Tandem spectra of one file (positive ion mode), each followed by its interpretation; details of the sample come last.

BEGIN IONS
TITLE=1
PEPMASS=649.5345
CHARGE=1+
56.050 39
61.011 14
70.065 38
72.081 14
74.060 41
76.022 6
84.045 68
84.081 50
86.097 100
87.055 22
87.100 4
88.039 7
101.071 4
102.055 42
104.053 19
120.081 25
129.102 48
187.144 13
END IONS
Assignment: Tentative formulas, best first: C35H73N2O8+ 0.10. Small ions: 129.102 C6H13N2O+, 120.081 C8H10N+, 102.055 C4H8NO2+, 88.039 C3H6NO2+, 87.055 C3H7N2O+, 86.097 C5H12N+, 84.081 C5H10N+, 84.045 C4H6NO+, 74.060 C3H8NO+, 72.081 C4H10N+, 70.065 C4H8N+, 56.050 C3H6N+. Commonly read as 120.081 (phenylalanine immonium), 86.097 (leucine or isoleucine immonium), 84.081 (lysine or pipecolate immonium), though other structures fit. It comes off at 248 s.

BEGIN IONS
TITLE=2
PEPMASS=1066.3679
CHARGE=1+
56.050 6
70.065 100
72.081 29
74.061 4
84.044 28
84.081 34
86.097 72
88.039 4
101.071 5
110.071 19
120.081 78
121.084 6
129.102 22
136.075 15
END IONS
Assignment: Small ions: 129.102 C6H13N2O+, 120.081 C8H10N+, 110.071 C5H8N3+, 86.097 C5H12N+, 84.081 C5H10N+, 84.044 C4H6NO+, 72.081 C4H10N+, 70.065 C4H8N+, 56.050 C3H6N+. Commonly read as 120.081 (phenylalanine immonium), 110.071 (histidine immonium), 86.097 (leucine or isoleucine immonium), though other structures fit. It comes off at 272 s.

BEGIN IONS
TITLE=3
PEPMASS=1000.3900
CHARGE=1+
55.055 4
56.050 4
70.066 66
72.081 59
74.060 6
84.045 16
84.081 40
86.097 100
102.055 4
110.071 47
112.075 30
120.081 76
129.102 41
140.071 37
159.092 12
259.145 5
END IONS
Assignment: Small ions: 159.092 C10H11N2+, 140.071 C7H10NO2+, 129.102 C6H13N2O+, 120.081 C8H10N+, 110.071 C5H8N3+, 86.097 C5H12N+, 84.081 C5H10N+, 84.045 C4H6NO+, 74.060 C3H8NO+, 72.081 C4H10N+, 70.066 C4H8N+. Commonly read as 120.081 (phenylalanine immonium), 110.071 (histidine immonium), 86.097 (leucine or isoleucine immonium), though other structures fit. It comes off at 281 s.

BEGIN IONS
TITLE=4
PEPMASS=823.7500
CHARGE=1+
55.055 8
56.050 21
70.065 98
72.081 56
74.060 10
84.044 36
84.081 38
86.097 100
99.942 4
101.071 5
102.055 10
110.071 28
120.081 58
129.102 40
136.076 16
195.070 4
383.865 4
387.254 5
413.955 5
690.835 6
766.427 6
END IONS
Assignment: Small ions: 136.076 C8H10NO+, 129.102 C6H13N2O+, 120.081 C8H10N+, 110.071 C5H8N3+, 102.055 C4H8NO2+, 86.097 C5H12N+, 84.081 C5H10N+, 84.044 C4H6NO+, 74.060 C3H8NO+, 72.081 C4H10N+, 70.065 C4H8N+, 56.050 C3H6N+, 55.055 C4H7+. Commonly read as 136.076 (tyrosine immonium), 120.081 (phenylalanine immonium), 110.071 (histidine immonium), though other structures fit. It comes off at 300 s.

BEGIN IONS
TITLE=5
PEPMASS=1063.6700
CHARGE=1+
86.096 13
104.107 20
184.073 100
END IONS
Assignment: Small ions: 104.107 C5H14NO+, 86.096 C5H12N+. Commonly read as 104.107 (choline), though other structures fit. It comes off at 357 s.

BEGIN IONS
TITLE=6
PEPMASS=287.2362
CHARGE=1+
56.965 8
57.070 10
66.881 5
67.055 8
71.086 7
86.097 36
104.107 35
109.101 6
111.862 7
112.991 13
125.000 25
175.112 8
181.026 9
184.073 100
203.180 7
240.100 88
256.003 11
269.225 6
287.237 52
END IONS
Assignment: Small ions: 109.101 C8H13+, 86.097 C5H12N+, 71.086 C5H11+, 67.055 C5H7+, 57.070 C4H9+. It comes off at 366 s.

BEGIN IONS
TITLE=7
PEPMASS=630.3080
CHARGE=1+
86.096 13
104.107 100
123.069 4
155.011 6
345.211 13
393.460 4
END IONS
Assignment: Small ions: 104.107 C5H14NO+, 86.096 C5H12N+. Commonly read as 104.107 (choline), though other structures fit. It comes off at 376 s.

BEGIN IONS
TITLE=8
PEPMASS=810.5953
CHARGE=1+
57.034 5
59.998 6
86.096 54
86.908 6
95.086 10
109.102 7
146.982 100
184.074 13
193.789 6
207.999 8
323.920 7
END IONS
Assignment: Small ions: 109.102 C8H13+, 95.086 C7H11+, 86.096 C5H12N+, 57.034 C3H5O+. It comes off at 492 s.

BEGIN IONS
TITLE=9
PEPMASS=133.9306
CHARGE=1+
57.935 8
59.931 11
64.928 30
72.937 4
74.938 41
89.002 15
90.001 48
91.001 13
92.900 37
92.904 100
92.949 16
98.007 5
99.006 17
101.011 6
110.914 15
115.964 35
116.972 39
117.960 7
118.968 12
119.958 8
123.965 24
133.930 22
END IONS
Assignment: Likely inorganic or metal-containing ion. (p = 0.80). It comes off at 714 s.

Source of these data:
Organism: Mus musculus
Instrument: Q Exactive
Preparation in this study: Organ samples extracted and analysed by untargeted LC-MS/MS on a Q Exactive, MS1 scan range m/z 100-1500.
Sample metadata: sex: female
Study: ABX 3D Mouse Plates 22-28
